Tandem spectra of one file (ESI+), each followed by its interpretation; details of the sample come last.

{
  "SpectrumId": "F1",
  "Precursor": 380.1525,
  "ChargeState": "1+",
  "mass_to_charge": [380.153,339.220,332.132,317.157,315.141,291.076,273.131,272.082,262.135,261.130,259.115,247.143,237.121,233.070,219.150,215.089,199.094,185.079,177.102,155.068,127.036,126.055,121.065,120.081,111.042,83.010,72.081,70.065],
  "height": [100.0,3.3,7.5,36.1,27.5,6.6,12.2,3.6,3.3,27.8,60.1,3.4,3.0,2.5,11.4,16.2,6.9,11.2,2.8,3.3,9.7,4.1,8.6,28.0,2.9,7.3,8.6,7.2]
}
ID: Low-mass fragments fit 126.055 C6H8NO2+, 120.081 C8H10N+, 72.081 C4H10N+, 70.065 C4H8N+. Candidate ion formulas, none certain: C13H27NNaO10+ (score 0.18, explains 87%). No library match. Eluted at 1.3 min.

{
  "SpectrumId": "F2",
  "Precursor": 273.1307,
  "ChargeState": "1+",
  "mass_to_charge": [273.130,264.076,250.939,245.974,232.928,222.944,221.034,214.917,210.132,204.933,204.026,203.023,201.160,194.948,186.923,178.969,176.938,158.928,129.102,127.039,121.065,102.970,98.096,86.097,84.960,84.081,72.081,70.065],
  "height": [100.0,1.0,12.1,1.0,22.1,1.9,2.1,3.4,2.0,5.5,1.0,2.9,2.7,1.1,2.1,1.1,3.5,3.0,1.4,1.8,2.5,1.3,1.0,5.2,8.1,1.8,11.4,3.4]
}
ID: Likely inorganic or metal-containing ion. Eluted at 1.3 min.

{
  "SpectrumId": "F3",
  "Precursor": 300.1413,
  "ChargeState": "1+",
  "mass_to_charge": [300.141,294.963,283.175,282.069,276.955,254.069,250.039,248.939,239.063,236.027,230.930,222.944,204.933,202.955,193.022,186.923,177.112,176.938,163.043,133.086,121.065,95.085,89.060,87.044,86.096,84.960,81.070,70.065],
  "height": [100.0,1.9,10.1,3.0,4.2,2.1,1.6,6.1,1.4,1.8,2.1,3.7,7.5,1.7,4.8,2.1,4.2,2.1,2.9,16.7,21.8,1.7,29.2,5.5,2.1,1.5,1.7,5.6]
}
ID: Best ion formula, uncertain: C12H23NNaO6+. Another ion of the same compound would help confirm this. Eluted at 1.3 min.
Peak assignments: 70.065 C4H8N+; 81.070 C6H9+; 86.096 C5H12N+; 87.044 C4H7O2+; 89.060 C4H9O2+; 95.085 C7H11+; 121.065 C8H9O+; 177.112 C8H17O4+; 300.141 precursor

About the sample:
Sample origin: Homo sapiens
Mass spectrometer: Q Exactive
Study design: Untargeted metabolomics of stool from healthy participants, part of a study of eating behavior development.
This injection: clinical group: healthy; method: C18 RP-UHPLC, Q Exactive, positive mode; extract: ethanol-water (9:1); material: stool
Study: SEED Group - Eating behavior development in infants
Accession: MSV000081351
